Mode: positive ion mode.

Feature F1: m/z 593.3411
peak(343.168, 100)(C19H23N2O4+) peak(344.175, 99) peak(593.334, 43)(C33H45N4O6+ (precursor)) peak(468.251, 24)(C26H34N3O5+ (loss of C7H11NO)) peak(345.178, 21) peak(469.257, 20)(C28H37O6+ (loss of C5H8N4)) peak(591.319, 12) peak(470.262, 6) peak(466.235, 5)(C26H32N3O5+ (loss of C7H13NO)) peak(467.242, 5)(C28H35O6+ (loss of C5H10N4)) peak(346.181, 2) peak(271.147, 1) peak(285.162, 1)
Annotation: Ion C33H45N4O6+, likely [M+H]+ of C33H44N4O6; structure open. Retention time: 262 s.
Chance of each structure for C33H44N4O6 [M+H]+: 0.12 CCC1=C(C)C(=O)NC1CC1=NC(=Cc2[nH]c(CC3NC(=O)C(CC)C3C)c(C)c2CCC(=O)O)C(CCC(=O)O)=C1C (in silico); 0.04 CCC=C(C)C(Cc1[nH]c(C=C2N=C(CC3NC(=O)C(C)=C3CC)C(C)=C2CCC(=O)O)c(CCC(=O)O)c1C)NC=O; 0.84 none of these

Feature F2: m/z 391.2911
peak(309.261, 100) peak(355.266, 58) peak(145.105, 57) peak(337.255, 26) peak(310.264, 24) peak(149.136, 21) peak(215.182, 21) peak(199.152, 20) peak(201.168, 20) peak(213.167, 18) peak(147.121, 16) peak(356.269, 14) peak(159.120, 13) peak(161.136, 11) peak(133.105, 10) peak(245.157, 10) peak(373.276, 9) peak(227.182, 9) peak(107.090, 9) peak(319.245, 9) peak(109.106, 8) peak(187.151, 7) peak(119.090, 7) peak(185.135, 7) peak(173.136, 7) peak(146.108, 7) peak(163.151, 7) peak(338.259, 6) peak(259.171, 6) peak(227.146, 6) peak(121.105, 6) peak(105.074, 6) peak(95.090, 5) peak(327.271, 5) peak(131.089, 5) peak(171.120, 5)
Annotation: Tentative formulas, best first: C21H43O4S+, score 0.11. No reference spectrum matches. Retention time: 351 s.

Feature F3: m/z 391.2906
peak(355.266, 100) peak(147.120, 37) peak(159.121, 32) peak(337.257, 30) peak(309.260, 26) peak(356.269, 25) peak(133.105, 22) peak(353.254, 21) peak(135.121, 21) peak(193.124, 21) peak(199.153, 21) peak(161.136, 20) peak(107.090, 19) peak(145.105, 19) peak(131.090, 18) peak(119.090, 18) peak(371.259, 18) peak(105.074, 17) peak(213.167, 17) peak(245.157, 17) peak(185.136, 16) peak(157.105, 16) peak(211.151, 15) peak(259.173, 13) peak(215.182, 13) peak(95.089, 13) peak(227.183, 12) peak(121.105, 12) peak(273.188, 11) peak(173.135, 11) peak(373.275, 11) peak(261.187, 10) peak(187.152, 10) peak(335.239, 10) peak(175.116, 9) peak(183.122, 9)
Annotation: Mass differences fit 3 H2O to 337.257. Tentative formulas, best first: C21H43O4S+, score 0.20. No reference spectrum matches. Retention time: 287 s.

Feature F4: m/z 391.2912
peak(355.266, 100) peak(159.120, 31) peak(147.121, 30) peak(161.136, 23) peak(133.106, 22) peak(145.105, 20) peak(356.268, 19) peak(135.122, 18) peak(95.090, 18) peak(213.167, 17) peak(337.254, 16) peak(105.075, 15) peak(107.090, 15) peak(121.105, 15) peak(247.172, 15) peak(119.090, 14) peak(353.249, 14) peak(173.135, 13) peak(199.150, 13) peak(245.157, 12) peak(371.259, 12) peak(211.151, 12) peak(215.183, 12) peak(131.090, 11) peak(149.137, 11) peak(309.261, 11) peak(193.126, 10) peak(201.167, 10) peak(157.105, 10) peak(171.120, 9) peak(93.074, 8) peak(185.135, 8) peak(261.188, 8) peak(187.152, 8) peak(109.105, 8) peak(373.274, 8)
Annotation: Tentative formulas, best first: C21H43O4S+, score 0.09. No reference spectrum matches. Retention time: 289 s.

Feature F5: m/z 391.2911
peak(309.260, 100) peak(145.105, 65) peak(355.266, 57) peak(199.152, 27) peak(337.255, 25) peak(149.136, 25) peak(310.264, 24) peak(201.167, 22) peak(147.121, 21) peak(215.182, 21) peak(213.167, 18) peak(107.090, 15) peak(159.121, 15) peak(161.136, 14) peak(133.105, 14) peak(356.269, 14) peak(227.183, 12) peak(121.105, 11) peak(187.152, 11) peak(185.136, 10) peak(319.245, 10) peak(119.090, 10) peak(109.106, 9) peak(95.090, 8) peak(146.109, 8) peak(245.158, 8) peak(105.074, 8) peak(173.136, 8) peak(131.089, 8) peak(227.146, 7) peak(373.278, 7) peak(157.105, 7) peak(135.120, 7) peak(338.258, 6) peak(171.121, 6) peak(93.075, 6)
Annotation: Tentative formulas, best first: C21H43O4S+, score 0.22. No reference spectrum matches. Retention time: 353 s.

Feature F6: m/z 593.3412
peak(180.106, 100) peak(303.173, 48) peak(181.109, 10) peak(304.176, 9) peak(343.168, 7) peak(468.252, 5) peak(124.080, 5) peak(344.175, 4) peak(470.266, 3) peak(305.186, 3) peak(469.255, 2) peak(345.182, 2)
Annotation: Ion formula C33H45N4O6+; adduct and structure open. Retention time: 335 s.

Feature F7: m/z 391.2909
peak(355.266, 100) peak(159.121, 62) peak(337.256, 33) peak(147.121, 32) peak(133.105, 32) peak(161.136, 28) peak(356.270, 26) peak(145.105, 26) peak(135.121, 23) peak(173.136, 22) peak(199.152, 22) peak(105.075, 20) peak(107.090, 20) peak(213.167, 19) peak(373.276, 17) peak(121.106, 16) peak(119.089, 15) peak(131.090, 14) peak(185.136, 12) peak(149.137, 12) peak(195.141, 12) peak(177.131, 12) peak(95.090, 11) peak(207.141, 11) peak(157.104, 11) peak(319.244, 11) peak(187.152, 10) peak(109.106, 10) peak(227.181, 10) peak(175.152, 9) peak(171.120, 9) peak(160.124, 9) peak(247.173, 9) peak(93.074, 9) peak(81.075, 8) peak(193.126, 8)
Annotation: Tentative formulas, best first: C21H43O4S+, score 0.11. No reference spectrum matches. Retention time: 312 s.

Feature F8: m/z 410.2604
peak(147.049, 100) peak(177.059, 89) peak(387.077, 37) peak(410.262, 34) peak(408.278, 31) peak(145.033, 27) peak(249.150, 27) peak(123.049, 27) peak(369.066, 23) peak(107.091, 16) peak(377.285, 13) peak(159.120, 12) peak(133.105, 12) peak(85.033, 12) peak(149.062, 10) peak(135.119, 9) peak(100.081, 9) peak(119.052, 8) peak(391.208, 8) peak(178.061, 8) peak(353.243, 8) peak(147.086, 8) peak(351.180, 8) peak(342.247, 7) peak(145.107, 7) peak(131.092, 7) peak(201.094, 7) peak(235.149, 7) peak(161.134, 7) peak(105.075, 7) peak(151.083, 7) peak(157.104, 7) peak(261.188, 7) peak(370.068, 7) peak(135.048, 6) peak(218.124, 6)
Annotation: No confident formula. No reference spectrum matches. Retention time: 261 s.

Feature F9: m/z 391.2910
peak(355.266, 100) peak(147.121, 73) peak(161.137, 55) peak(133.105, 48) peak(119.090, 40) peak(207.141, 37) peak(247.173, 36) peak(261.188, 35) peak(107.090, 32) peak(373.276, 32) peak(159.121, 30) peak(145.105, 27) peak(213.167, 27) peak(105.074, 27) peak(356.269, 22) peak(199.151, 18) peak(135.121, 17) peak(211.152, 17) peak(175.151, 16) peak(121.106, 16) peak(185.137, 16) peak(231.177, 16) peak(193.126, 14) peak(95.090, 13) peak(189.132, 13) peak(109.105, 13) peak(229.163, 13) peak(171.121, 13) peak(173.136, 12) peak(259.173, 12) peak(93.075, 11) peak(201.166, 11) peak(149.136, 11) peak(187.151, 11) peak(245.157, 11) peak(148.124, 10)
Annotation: Tentative formulas, best first: C21H43O4S+, score 0.13. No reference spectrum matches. Retention time: 294 s.

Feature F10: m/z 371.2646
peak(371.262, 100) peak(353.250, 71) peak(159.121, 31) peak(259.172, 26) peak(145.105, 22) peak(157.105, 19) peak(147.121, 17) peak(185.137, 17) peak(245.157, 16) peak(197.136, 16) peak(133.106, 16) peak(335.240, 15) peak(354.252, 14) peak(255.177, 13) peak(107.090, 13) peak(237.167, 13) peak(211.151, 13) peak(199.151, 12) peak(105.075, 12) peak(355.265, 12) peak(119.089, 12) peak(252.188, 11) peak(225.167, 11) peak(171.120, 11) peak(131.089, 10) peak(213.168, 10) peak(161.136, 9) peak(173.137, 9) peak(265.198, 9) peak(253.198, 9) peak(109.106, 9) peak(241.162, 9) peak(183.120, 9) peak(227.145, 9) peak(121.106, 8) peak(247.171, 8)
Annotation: Tentative formulas, best first: C21H39O3S+, score 0.12. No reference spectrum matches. Retention time: 281 s.

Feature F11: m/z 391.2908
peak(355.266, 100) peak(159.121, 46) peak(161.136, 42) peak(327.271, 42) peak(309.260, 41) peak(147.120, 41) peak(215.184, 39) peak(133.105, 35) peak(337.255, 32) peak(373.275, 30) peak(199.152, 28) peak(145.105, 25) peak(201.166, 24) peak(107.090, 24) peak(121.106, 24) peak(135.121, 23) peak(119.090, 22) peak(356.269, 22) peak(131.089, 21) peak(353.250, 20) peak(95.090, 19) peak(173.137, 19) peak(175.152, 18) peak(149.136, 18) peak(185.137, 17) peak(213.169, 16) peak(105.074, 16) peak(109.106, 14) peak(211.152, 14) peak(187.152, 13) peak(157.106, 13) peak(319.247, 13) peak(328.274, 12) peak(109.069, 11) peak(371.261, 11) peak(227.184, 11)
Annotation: Tentative formulas, best first: C21H43O4S+, score 0.11. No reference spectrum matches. Retention time: 341 s.

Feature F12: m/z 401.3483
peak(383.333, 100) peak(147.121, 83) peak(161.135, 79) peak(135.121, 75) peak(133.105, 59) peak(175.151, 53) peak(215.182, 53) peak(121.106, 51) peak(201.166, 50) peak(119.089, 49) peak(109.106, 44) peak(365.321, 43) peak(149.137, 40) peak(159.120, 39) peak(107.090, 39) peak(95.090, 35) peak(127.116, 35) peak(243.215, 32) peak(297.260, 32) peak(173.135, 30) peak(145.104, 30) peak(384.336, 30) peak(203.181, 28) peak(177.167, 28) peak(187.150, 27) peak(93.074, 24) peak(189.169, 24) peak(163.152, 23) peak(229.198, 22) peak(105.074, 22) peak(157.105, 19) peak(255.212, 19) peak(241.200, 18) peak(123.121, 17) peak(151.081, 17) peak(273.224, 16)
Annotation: Ion formula C27H45O2+; adduct and structure open. Much of the strong signal is not assigned to this ion. Retention time: 356 s.

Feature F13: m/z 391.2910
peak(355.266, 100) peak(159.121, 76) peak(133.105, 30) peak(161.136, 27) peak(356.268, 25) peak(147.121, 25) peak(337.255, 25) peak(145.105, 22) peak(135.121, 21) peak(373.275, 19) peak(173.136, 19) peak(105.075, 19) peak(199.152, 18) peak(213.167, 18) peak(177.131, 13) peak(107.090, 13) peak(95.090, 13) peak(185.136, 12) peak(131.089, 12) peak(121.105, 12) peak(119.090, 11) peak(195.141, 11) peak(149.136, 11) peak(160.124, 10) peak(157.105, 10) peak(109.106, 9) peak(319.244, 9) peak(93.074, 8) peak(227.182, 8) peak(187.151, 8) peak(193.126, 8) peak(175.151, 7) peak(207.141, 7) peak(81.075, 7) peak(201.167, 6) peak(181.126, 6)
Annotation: Tentative formulas, best first: C21H43O4S+, score 0.10. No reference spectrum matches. Retention time: 310 s.

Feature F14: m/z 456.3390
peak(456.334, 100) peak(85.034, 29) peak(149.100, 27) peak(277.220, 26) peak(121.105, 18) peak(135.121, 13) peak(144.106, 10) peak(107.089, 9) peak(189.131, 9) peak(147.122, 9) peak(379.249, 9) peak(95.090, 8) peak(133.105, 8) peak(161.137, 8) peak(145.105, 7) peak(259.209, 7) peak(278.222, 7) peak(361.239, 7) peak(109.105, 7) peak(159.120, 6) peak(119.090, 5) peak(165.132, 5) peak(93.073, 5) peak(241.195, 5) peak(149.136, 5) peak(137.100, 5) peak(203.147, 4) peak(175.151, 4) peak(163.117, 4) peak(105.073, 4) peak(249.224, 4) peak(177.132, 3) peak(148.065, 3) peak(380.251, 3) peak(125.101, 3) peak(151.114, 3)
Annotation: Ion formula probably C25H46NO6+. Retention time: 339 s.

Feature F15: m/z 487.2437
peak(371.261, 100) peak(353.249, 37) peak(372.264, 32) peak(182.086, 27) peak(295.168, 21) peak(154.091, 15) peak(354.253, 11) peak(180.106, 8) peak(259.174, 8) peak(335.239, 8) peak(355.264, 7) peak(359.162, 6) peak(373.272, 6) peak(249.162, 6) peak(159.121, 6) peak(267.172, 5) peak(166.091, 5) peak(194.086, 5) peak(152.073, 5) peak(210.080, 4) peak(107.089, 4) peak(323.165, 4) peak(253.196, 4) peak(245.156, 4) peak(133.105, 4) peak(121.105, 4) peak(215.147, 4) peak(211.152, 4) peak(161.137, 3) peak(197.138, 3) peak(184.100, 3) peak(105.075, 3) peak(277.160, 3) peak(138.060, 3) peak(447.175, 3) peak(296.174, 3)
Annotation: Ion formula probably C24H39O8S+. Retention time: 284 s.

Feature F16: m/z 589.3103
peak(464.220, 100)(C26H30N3O5+ (loss of C7H11NO)) peak(466.234, 96)(C26H32N3O5+ (loss of C7H9NO)) peak(465.227, 92)(C28H33O6+ (loss of C5H8N4)) peak(589.304, 34)(C33H41N4O6+ (precursor)) peak(467.237, 24) peak(421.239, 19) peak(348.210, 19)(C22H26N3O+) peak(299.142, 17)(C17H19N2O3+) peak(406.215, 17)(C24H28N3O3+ (loss of C9H13NO3)) peak(392.199, 12)(C23H26N3O3+ (loss of C10H15NO3)) peak(346.195, 7)(C22H24N3O+) peak(447.218, 7)(C28H31O5+ (loss of C5H10N4O)) peak(422.241, 5) peak(405.206, 5) peak(465.144, 5) peak(407.218, 5) peak(349.212, 5) peak(333.186, 4)(C23H25O2+) peak(393.202, 4) peak(301.158, 4) peak(343.167, 4) peak(300.145, 3) peak(468.242, 3) peak(466.151, 3) peak(448.222, 3) peak(463.210, 3) peak(344.173, 2) peak(347.198, 2) peak(462.205, 2) peak(572.287, 2) peak(571.289, 2) peak(450.205, 1) peak(420.230, 1) peak(334.189, 1) peak(404.203, 1) peak(362.225, 1)
Annotation: Ion C33H41N4O6+, likely [M+H]+ of C33H40N4O6; structure open. Retention time: 292 s.
Chance of each structure for C33H40N4O6 [M+H]+: 0.13 CC=C1C(=CC2=NC(=Cc3[nH]c(CC4NC(=O)C(CC)=C4C)c(C)c3CCC(=O)O)C(CCC(=O)O)=C2C)NC(=O)C1C (in silico); 0.87 none of these

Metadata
Source: Mus musculus
Acquired on: impact
Sample metadata: infection phase: post; material: feces; latitude and longitude as deposited: 32.84 N, 117.26 W; extract: 50% methanol; method: LC-MS C18 positive ESI, maXis Impact; treatment: Trypanosoma cruzi infection (CL+Luc); health: Chagas disease (infected); time: day 90 post-infection
